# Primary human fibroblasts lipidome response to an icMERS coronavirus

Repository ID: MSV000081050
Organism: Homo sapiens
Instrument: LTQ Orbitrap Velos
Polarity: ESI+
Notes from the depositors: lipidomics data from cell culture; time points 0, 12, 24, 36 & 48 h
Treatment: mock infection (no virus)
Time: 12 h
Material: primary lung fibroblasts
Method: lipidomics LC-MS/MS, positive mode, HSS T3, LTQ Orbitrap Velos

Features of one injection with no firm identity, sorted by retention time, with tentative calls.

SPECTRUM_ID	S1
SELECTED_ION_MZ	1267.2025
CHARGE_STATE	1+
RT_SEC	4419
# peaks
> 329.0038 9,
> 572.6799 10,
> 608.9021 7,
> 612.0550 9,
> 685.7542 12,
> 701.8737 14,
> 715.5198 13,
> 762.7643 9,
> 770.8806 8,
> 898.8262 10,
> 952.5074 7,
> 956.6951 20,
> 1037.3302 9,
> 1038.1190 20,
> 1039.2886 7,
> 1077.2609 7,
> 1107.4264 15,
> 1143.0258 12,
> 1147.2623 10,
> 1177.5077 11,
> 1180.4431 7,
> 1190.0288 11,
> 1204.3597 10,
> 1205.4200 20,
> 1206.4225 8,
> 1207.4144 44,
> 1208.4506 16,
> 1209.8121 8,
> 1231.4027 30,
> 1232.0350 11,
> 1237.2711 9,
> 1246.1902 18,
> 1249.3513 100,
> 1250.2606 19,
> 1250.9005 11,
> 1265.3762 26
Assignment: Tentative composition C86H156NO4+. This ion alone may not settle the call. Much of the strong signal is not assigned to this ion.

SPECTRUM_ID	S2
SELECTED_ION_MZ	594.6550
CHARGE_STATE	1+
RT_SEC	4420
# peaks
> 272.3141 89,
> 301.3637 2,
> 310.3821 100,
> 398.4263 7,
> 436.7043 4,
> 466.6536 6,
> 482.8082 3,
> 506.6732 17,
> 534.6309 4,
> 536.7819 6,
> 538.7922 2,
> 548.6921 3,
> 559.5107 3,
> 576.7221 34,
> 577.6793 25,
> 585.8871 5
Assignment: Composition C40H84NO+; not identified further. This scan alone may not settle the call.

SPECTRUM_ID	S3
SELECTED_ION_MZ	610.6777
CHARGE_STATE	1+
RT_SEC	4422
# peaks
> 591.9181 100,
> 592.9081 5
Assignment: Reads as inorganic or metal-containing ion. This scan alone may not settle the call. (p = 0.78)
